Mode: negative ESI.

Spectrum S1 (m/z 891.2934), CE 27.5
1) 71.0138	5 (C3H3O2-)
2) 85.0296	5 (C4H5O2-)
3) 95.0138	2
4) 101.0245	3
5) 108.0218	25 (C6H4O2-•)
6) 109.0299	4 (C6H5O2-)
7) 113.0245	5 (C5H5O3-)
8) 123.0454	18 (C7H7O2-)
9) 135.0451	3
10) 151.0040	7
11) 152.0117	49 (C7H4O4-•)
12) 161.0243	2
13) 161.1335	3
14) 166.0273	9
15) 167.0351	100 (C8H7O4-)
16) 168.0385	2
17) 179.0351	2
18) 181.0509	6 (C9H9O4-)
19) 187.1131	3
20) 194.0223	7
21) 205.1232	3
22) 209.0456	40 (C10H9O5-)
23) 239.0566	5 (C11H11O6-)
24) 257.0453	8 (C14H9O5-)
25) 269.0449	14 (C15H9O5-)
26) 269.0676	14 (C12H13O7-)
27) 329.0873	7 (C14H17O9-)
28) 385.0725	2
29) 393.1553	5 (C20H25O8-)
30) 445.0768	5 (C21H17O11-)
31) 517.2092	5 (C27H33O10-)
32) 561.1976	12 (C28H33O12-)
33) 685.3453	6
34) 723.2532	3
35) 729.2055	3
36) 891.2897	13 (C42H51O21- (precursor))
ID: Tentative composition C42H51O21-. Confidence 0.61.

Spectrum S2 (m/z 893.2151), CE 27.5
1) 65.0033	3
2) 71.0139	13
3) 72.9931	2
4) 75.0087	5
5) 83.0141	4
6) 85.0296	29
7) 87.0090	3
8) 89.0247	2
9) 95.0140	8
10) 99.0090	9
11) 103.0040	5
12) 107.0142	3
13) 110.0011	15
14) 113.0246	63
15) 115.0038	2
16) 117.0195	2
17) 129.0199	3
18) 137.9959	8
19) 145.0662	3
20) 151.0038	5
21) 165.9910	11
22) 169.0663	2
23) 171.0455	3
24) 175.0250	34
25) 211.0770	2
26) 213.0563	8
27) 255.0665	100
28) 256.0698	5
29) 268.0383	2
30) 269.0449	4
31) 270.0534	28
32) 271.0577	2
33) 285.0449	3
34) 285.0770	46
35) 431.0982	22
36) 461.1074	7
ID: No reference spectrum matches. Formula: undetermined. Fragments with one fitting formula: 113.0246 C5H5O3-, 99.0090 C4H3O3-, 95.0140 C5H3O2-, 85.0296 C4H5O2-, 75.0087 C2H3O3-, 71.0139 C3H3O2-. Possible markers: 113.0246 (hexuronic acid or hexose fragment).

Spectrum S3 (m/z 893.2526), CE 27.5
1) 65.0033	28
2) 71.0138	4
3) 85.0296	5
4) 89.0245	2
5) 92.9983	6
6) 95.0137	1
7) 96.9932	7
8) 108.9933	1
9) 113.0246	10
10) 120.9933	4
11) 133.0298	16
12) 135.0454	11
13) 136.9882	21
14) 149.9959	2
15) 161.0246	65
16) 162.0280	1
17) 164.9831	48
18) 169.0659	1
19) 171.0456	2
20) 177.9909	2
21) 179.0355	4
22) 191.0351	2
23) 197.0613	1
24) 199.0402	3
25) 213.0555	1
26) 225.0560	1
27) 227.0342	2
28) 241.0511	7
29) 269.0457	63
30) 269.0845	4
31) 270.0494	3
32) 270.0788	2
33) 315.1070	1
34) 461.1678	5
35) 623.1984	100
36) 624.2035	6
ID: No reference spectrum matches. Formula: undetermined. Fragments with one fitting formula: 113.0246 C5H5O3-, 85.0296 C4H5O2-.

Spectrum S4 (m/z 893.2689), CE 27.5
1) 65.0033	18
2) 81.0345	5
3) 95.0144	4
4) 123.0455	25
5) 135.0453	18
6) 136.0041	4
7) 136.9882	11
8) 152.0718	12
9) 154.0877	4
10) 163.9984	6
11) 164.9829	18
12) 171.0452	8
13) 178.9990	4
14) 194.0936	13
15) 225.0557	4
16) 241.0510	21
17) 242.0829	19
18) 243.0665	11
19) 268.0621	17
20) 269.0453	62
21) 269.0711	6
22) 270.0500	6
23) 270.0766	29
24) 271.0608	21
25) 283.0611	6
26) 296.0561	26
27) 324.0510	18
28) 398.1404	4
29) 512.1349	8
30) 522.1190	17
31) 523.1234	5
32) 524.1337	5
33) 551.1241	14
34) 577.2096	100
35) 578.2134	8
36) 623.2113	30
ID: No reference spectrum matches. Formula: undetermined. Fragments with one fitting formula: 152.0718 C8H10NO2-, 123.0455 C7H7O2-.

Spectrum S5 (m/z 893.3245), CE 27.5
1) 121.0295	13 (C7H5O2-)
2) 122.0377	10 (C7H6O2-•)
3) 132.0219	17
4) 134.0376	38 (C8H6O2-•)
5) 147.0455	4 (C9H7O2-)
6) 149.0247	15 (C8H5O3-)
7) 149.0610	8 (C9H9O2-)
8) 150.0324	55 (C8H6O3-•)
9) 158.0374	4
10) 159.0453	9 (C10H7O2-)
11) 160.0167	79
12) 160.0530	29 (C10H8O2-•)
13) 161.0614	6 (C10H9O2-)
14) 164.0481	5
15) 165.0558	40 (C9H9O3-)
16) 175.0402	100 (C10H7O3-)
17) 175.0763	24 (C11H11O2-)
18) 176.0468	4
19) 177.0558	4 (C10H9O3-)
20) 178.0273	5
21) 178.0636	12 (C10H10O3-•)
22) 192.0789	6
23) 193.0508	34 (C10H9O4-)
24) 195.0664	15 (C10H11O4-)
25) 235.0610	6 (C12H11O5-)
26) 269.0452	14 (C15H9O5-)
27) 282.0904	4
28) 315.1237	4
29) 329.1395	46 (C19H21O5-)
30) 337.0932	84 (C16H17O8-)
31) 341.1030	22 (C19H17O6-)
32) 371.1120	4
33) 485.1465	5 (C25H25O10-)
34) 667.2387	23 (C35H39O13-)
35) 697.2501	82 (C36H41O14-)
36) 698.2543	4
ID: C46H53O18-; most likely C46H54O18 as [M-H]-. No structure assigned. Confidence 0.80.

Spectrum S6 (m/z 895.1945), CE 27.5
1) 69.0347	1
2) 71.0139	10 (C3H3O2-)
3) 72.9932	3
4) 75.0087	3
5) 85.0297	13 (C4H5O2-)
6) 87.0088	4
7) 89.0246	1
8) 95.0140	4
9) 99.0089	12 (C4H3O3-)
10) 111.0089	3
11) 113.0246	16 (C5H5O3-)
12) 119.0506	3
13) 123.0092	5
14) 139.0039	4
15) 141.0196	67 (C6H5O4-)
16) 165.0709	3
17) 167.0867	4
18) 169.0661	11 (C12H9O-)
19) 175.0247	3
20) 181.0661	2
21) 193.0661	17 (C14H9O-)
22) 209.0612	8 (C14H9O2-)
23) 211.0766	64 (C14H11O2-)
24) 237.0559	50 (C15H9O3-)
25) 238.0606	2
26) 255.0667	43 (C15H11O4-)
27) 269.0459	3
28) 287.0564	30 (C15H11O6-)
29) 300.0269	1
30) 301.0347	2
31) 315.0518	2
32) 387.1098	11 (C20H19O8-)
33) 431.0989	100 (C21H19O10-)
34) 432.1021	5
35) 463.0890	44 (C21H19O12-)
36) 464.0918	2
ID: Tentative composition C42H39O22-. Confidence 0.83.

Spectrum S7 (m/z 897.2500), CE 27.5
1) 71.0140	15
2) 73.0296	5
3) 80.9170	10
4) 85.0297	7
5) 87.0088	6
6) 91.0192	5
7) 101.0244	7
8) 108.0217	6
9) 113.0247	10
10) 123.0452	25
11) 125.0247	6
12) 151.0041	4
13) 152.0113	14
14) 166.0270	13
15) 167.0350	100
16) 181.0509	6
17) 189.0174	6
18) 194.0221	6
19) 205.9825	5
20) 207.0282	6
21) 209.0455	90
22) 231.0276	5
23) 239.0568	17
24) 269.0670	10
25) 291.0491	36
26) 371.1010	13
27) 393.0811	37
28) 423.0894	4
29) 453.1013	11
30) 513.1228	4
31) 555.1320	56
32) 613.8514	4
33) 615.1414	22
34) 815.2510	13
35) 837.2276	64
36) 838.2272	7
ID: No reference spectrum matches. Formula: undetermined. Neutral losses: C2H4O2 to 837.2276. Fragments with one fitting formula: 125.0247 C6H5O3-, 123.0452 C7H7O2-, 113.0247 C5H5O3-, 101.0244 C4H5O3-, 87.0088 C3H3O3-, 85.0297 C4H5O2-, 73.0296 C3H5O2-, 71.0140 C3H3O2-.

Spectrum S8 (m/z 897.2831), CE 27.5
1) 71.0138	1
2) 117.0347	1
3) 119.0503	1
4) 132.0220	8
5) 133.0298	58 (C8H5O2-)
6) 134.0377	8
7) 135.0455	9 (C8H7O2-)
8) 160.0167	8
9) 161.0247	100 (C9H5O3-)
10) 162.0281	1
11) 175.0403	8 (C10H7O3-)
12) 179.0350	5 (C9H7O4-)
13) 193.0510	3
14) 667.2034	1
15) 679.2225	1
16) 721.2377	5 (C34H41O17-)
17) 855.2711	1
18) 897.2833	31 (C44H49O20- (precursor))
ID: Tentative composition C44H49O20-. Confidence 0.64.

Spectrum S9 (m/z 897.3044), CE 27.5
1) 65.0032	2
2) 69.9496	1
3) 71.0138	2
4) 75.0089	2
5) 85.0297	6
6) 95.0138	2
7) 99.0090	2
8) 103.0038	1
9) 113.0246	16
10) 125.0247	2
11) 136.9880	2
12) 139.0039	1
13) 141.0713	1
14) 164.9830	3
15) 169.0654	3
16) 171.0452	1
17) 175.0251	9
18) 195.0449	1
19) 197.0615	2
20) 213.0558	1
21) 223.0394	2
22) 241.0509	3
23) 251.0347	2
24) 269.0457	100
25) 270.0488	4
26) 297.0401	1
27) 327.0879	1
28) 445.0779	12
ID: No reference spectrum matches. Formula: undetermined. Fragments with one fitting formula: 113.0246 C5H5O3-, 85.0297 C4H5O2-. Possible markers: 113.0246 (hexuronic acid or hexose fragment).

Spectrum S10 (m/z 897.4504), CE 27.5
1) 65.0033	2
2) 71.0139	5 (C3H3O2-)
3) 73.0293	8 (C3H5O2-)
4) 79.9574	2
5) 83.0138	3
6) 85.0295	2
7) 88.9880	3
8) 96.9600	2
9) 101.0245	16 (C4H5O3-)
10) 113.0246	2
11) 119.0503	2
12) 136.0404	2
13) 138.1435	1
14) 161.0454	4
15) 203.0565	5 (C8H11O6-)
16) 208.1033	1
17) 292.8345	1
18) 469.3311	9
19) 487.3434	100 (C30H47O5-)
20) 488.3460	6
21) 529.3535	6 (C32H49O6-)
22) 853.4526	2
ID: C45H69O18-; most likely C45H70O18 as [M-H]-. No structure assigned. Confidence 0.88.

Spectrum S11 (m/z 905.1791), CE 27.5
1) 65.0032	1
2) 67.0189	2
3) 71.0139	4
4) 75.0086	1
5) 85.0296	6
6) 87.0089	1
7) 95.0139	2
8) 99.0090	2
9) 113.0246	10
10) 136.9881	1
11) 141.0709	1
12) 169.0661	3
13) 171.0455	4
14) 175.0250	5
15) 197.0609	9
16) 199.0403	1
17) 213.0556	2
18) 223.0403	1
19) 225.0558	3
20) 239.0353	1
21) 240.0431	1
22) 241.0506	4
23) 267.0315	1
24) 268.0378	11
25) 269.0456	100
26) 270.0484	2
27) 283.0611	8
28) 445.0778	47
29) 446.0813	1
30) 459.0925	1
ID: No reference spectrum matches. Formula: undetermined. Fragments with one fitting formula: 113.0246 C5H5O3-, 85.0296 C4H5O2-.

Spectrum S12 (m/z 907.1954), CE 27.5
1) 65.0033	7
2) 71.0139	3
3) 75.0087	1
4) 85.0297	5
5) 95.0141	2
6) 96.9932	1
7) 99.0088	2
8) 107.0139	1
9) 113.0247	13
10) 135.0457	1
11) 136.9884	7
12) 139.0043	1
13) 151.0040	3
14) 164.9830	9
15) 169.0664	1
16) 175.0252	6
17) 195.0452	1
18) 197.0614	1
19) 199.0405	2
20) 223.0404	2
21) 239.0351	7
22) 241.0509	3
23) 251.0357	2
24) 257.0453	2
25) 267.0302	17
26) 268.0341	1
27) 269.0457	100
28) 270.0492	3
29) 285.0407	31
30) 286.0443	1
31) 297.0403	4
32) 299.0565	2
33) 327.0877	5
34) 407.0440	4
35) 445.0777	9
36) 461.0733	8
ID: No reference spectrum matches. Formula: undetermined. Fragments with one fitting formula: 113.0247 C5H5O3-, 85.0297 C4H5O2-.

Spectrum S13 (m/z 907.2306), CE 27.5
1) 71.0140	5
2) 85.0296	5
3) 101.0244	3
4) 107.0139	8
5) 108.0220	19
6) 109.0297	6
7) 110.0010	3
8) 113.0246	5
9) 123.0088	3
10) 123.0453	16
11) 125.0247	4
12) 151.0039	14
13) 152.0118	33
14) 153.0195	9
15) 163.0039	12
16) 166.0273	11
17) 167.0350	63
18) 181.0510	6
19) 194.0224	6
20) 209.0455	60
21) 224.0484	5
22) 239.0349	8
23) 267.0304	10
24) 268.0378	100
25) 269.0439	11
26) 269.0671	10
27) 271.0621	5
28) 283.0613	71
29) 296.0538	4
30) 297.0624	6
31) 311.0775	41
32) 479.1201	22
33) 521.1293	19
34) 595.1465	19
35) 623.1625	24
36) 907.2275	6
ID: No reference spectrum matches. Formula: undetermined. Fragments with one fitting formula: 123.0453 C7H7O2-, 113.0246 C5H5O3-, 109.0297 C6H5O2-.

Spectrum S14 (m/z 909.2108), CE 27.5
1) 63.9954	1
2) 68.9982	10 (C3HO2-)
3) 85.0295	1
4) 92.9982	6
5) 99.0089	53 (C4H3O3-)
6) 110.0009	2
7) 111.0090	1
8) 113.0247	2
9) 123.0090	61
10) 139.0038	2
11) 165.9910	2
12) 166.9984	2
13) 167.0498	1
14) 171.0454	4
15) 194.9936	94
16) 195.9977	1
17) 223.0405	1
18) 239.0351	1
19) 243.0658	4 (C14H11O4-)
20) 267.0298	6
21) 269.0449	1
22) 270.0534	3
23) 271.0613	15 (C15H11O5-)
24) 285.0410	9 (C15H9O6-)
25) 285.0706	1
26) 286.0443	4
27) 287.0534	2
28) 299.0562	100 (C16H11O6-)
29) 300.0583	3
30) 301.0362	1
31) 433.1141	33 (C21H21O10-)
32) 434.1199	2
33) 461.0723	3
34) 462.0760	2
35) 463.0867	7
36) 609.1460	5 (C27H29O16-)
ID: C43H41O22-; most likely C43H42O22 as [M-H]-. No structure assigned. Likely class: Cinnamic acids and derivatives. Confidence 0.90.
Chance of each structure for C43H42O22 [M-H]-: 49% Carthamin, O=C(C=Cc1ccc(O)cc1)C1=C(O)C(O)(C2OC(CO)C(O)C(O)C2O)C(=O)C(=CC2=C(O)C(O)(C3OC(CO)C(O)C(O)C3O)C(O)=C(C(=O)C=Cc3ccc(O)cc3)C2=O)C1=O; 8% O=C(C=Cc1ccc(O)cc1)C1=C(O)C(=CC2=C(O)C(=C(O)C=Cc3ccc(O)cc3)C(=O)C(O)(C3OC(CO)C(O)C(O)C3O)C2=O)C(=O)C(O)(C2OC(CO)C(O)C(O)C2O)C1=O; 43% something else

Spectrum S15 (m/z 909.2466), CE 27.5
1) 65.0033	5 (C4HO-)
2) 71.0138	6 (C3H3O2-)
3) 85.0296	6 (C4H5O2-)
4) 89.0245	3
5) 95.0139	2
6) 113.0246	13 (C5H5O3-)
7) 117.0350	1
8) 119.0501	1
9) 123.0452	1
10) 133.0297	23 (C8H5O2-)
11) 135.0453	16 (C8H7O2-)
12) 136.9883	2
13) 141.0345	3
14) 141.0708	2
15) 161.0246	79 (C9H5O3-)
16) 162.0277	1
17) 164.9830	3
18) 169.0293	1
19) 169.0661	9 (C12H9O-)
20) 171.0456	3
21) 179.0346	5 (C9H7O4-)
22) 197.0280	3
23) 197.0610	7 (C13H9O2-)
24) 198.0356	2
25) 213.0192	2
26) 213.0562	5 (C13H9O3-)
27) 241.0508	9 (C14H9O4-)
28) 269.0455	5 (C15H9O5-)
29) 285.0039	9
30) 285.0402	5 (C15H9O6-)
31) 285.0798	12
32) 287.0551	1
33) 315.1089	1
34) 461.1675	5 (C20H29O12-)
35) 623.1984	100 (C29H35O15-)
36) 624.2020	3
ID: Tentative composition C44H45O21-. Confidence 0.60.

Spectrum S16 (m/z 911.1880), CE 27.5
1) 65.0033	16 (C4HO-)
2) 85.0296	2
3) 92.9983	4
4) 96.9932	5 (C4HO3-)
5) 113.0246	4
6) 120.9931	2
7) 136.9882	13
8) 164.9830	35
9) 175.0251	2
10) 177.9907	1
11) 197.0608	1
12) 199.0401	2
13) 225.0560	1
14) 227.0356	2
15) 241.0512	3
16) 243.0670	2
17) 269.0456	100 (C15H9O5-)
18) 270.0497	2
19) 271.0609	4 (C15H11O5-)
20) 285.0413	3
21) 286.0440	1
22) 287.0567	2
23) 445.0781	3
ID: Tentative composition C42H39O23-. Confidence 0.52.

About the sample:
Source given for the study: Scutellaria barbata
Instrument: Q Exactive
Dataset: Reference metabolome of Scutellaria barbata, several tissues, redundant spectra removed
